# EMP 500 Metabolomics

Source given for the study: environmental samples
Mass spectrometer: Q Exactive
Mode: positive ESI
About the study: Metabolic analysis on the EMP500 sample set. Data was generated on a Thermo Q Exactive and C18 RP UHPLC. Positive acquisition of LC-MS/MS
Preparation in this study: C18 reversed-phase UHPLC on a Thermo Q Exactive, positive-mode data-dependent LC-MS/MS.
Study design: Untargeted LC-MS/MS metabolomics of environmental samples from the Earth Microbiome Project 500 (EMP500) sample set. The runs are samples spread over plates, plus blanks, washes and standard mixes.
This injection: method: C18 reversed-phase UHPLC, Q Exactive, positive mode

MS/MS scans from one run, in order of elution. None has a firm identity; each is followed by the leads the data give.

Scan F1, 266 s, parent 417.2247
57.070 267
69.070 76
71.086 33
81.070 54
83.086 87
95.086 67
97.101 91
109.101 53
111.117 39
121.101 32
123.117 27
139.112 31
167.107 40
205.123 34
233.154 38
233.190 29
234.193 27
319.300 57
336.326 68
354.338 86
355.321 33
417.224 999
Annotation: Tentative composition C22H34NaO6+. Another ion of the same compound would help confirm this.
Annotated peaks: 57.070 C4H9+; 69.070 C5H9+; 71.086 C5H11+; 81.070 C6H9+; 83.086 C6H11+; 95.086 C7H11+; 97.101 C7H13+; 109.101 C8H13+; 111.117 C8H15+; 121.101 C9H13+; 123.117 C9H15+; 139.112 C9H15O+; 167.107 C10H15O2+; 205.123 C13H17O2+; 233.154 C15H21O2+; 233.190 C16H25O+; 417.224 C22H34NaO6+ precursor

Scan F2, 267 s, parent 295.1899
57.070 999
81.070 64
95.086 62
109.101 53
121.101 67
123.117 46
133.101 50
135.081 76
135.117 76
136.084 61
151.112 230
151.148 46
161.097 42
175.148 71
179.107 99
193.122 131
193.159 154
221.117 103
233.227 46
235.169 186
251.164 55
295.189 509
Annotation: Ion C17H27O4+, likely [M+H]+ of C17H26O4; structure open.
Annotated peaks: 57.070 C4H9+; 81.070 C6H9+; 95.086 C7H11+; 109.101 C8H13+; 121.101 C9H13+; 123.117 C9H15+; 133.101 C10H13+; 135.081 C9H11O+; 135.117 C10H15+; 151.112 C10H15O+; 151.148 C11H19+; 161.097 C11H13O+; 175.148 C13H19+; 179.107 C11H15O2+; 193.122 C12H17O2+; 193.159 C13H21O+; 221.117 C13H17O3+ loss of C4H10O; 235.169 C15H23O2+ loss of C2H4O2; 251.164 C15H23O3+ loss of C2H4O; 295.189 C17H27O4+ precursor

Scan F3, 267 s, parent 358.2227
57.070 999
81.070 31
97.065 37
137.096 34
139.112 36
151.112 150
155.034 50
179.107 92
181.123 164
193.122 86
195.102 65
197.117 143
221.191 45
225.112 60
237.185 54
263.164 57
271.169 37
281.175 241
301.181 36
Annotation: Ranked ion formulas (unconfirmed): C18H32NO6+ 0.69. Assuming C18H32NO6+: peaks explained: 281.175 C16H25O4+, 263.164 C16H23O3+, 237.185 C15H25O2+, 225.112 C12H17O4+, 221.191 C15H25O+, 197.117 C11H17O3+, 195.102 C11H15O3+, 193.122 C12H17O2+, 181.123 C11H17O2+, 179.107 C11H15O2+, 155.034 C7H7O4+, 151.112 C10H15O+, 57.070 C4H9+. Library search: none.

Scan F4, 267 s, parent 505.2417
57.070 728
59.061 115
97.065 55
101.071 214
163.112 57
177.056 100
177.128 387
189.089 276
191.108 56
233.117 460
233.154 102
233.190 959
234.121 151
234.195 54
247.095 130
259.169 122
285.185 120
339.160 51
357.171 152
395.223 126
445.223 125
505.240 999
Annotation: Small ions: 101.071 C4H9N2O+, 59.061 C2H7N2+, 57.070 C4H9+. No confident formula. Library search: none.

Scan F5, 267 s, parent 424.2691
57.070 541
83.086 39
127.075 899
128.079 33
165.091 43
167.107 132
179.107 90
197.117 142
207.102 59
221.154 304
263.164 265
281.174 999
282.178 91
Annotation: Ion C23H38NO6+, likely [M+NH4]+ of C23H34O6; structure open.
Annotated peaks: 57.070 C4H9+; 127.075 C7H11O2+; 165.091 C10H13O2+; 167.107 C10H15O2+; 179.107 C11H15O2+; 197.117 C11H17O3+; 207.102 C12H15O3+; 221.154 C14H21O2+; 263.164 C16H23O3+; 281.174 C16H25O4+

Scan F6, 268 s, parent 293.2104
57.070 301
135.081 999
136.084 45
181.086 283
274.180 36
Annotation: Tentative composition C18H29O3+.
Annotated peaks: 57.070 C4H9+; 135.081 C9H11O+; 181.086 C10H13O3+

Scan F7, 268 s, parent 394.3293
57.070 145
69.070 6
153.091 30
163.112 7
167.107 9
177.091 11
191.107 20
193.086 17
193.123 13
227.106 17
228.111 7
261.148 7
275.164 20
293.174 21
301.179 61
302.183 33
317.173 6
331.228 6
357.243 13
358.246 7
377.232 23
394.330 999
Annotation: Tentative composition C22H45NNaO3+. Another ion of the same compound would help confirm this.

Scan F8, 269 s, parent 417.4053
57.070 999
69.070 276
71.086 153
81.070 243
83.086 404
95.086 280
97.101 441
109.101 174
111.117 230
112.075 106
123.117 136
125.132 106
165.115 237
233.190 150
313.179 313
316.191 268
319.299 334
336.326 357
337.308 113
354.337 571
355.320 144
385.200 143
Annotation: Small ions: 125.132 C9H17+, 123.117 C9H15+, 111.117 C8H15+, 109.101 C8H13+, 97.101 C7H13+, 95.086 C7H11+, 83.086 C6H11+, 81.070 C6H9+, 71.086 C5H11+, 69.070 C5H9+, 57.070 C4H9+. No confident formula. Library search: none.

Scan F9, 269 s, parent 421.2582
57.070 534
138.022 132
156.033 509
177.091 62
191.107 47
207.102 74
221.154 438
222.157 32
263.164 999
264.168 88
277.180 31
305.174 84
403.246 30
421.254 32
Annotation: Ion C24H37O6+, likely [M+H]+ of C24H36O6; structure open.
Annotated peaks: 57.070 C4H9+; 177.091 C11H13O2+; 191.107 C12H15O2+; 207.102 C12H15O3+; 221.154 C14H21O2+; 263.164 C16H23O3+; 305.174 C18H25O4+; 421.254 C24H37O6+ precursor

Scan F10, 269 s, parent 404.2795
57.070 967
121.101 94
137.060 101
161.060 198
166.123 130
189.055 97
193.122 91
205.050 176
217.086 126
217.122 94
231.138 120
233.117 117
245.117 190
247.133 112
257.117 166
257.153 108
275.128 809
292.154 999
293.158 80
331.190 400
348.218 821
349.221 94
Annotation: Tentative composition C24H38NO4+.
Annotated peaks: 57.070 C4H9+; 121.101 C9H13+; 137.060 C8H9O2+; 161.060 C10H9O2+; 166.123 C10H16NO+; 189.055 C11H9O3+; 193.122 C12H17O2+; 205.050 C11H9O4+; 217.086 C13H13O3+; 217.122 C14H17O2+; 231.138 C15H19O2+; 233.117 C14H17O3+; 245.117 C15H17O3+; 247.133 C15H19O3+; 257.153 C17H21O2+; 275.128 C16H19O4+; 292.154 C16H22NO4+; 331.190 C20H27O4+ loss of C4H11N; 348.218 C20H30NO4+ loss of C4H8

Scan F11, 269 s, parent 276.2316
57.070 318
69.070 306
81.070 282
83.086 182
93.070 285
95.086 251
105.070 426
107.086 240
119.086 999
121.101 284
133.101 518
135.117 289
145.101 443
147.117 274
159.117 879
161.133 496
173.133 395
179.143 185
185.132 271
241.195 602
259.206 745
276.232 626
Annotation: Tentative composition C18H30NO+.
Annotated peaks: 57.070 C4H9+; 69.070 C5H9+; 81.070 C6H9+; 83.086 C6H11+; 93.070 C7H9+; 95.086 C7H11+; 105.070 C8H9+; 107.086 C8H11+; 119.086 C9H11+; 121.101 C9H13+; 133.101 C10H13+; 135.117 C10H15+; 145.101 C11H13+; 147.117 C11H15+; 159.117 C12H15+; 161.133 C12H17+; 173.133 C13H17+; 179.143 C12H19O+ loss of C6H11N; 241.195 C18H25+ loss of H2O + NH3; 259.206 C18H27O+ loss of NH3; 276.232 C18H30NO+ precursor

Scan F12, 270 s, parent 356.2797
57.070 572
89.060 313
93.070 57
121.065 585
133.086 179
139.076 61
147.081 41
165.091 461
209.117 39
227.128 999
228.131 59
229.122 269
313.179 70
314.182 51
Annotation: Likely CC(C)(C)CC(C)(C)c1ccc(OCCOCCOCCO)cc1 (C20H34O4, [M+NH4]+). Likely class: Benzene and substituted derivatives.
Annotated peaks: 57.070 C4H9+ (*C(C)(C)C); 93.070 C7H9+; 121.065 C8H9O+; 139.076 C8H11O2+; 147.081 C10H11O+; 165.091 C10H13O2+; 227.128 C12H19O4+ (*c1ccc(OCCOCCOCCO)cc1)
Chance of each structure for C20H34O4 [M+NH4]+: CC(C)(C)CC(C)(C)c1ccc(OCCOCCOCCO)cc1 0.72; none of these 0.28

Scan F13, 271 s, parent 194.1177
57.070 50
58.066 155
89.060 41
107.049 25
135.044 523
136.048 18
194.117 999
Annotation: Ion C11H16NO2+, likely [M]+ of C11H16NO2; structure open.
Annotated peaks: 57.070 C4H9+; 58.066 C3H8N+; 107.049 C7H7O+ loss of C4H9NO; 135.044 C8H7O2+ loss of C3H9N; 194.117 C11H16NO2+ precursor
Chance of each structure for C11H16NO2 [M]+: (4-carboxyphenyl)methyl-trimethylazanium, C[N+](C)(C)Cc1ccc(C(=O)O)cc1 0.57; (3-carboxyphenyl)methyl-trimethylazanium, C[N+](C)(C)Cc1cccc(C(=O)O)c1 0.06; none of these 0.37

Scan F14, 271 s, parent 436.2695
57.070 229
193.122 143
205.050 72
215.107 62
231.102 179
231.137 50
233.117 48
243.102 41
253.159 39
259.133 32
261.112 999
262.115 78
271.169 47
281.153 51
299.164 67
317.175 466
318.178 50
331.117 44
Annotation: Tentative composition C24H38NO6+.
Annotated peaks: 57.070 C4H9+; 193.122 C12H17O2+; 205.050 C11H9O4+; 215.107 C14H15O2+; 231.102 C14H15O3+; 231.137 C15H19O2+; 233.117 C14H17O3+; 261.112 C15H17O4+; 271.169 C18H23O2+; 317.175 C19H25O4+

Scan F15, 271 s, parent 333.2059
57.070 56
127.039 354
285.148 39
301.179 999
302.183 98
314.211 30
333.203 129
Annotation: Ion C20H29O4+, likely [M+H]+ of C20H28O4; structure open. A better scan would help confirm this.
Annotated peaks: 57.070 C4H9+; 127.039 C6H7O3+; 301.179 C19H25O3+ loss of CH4O; 333.203 C20H29O4+ precursor
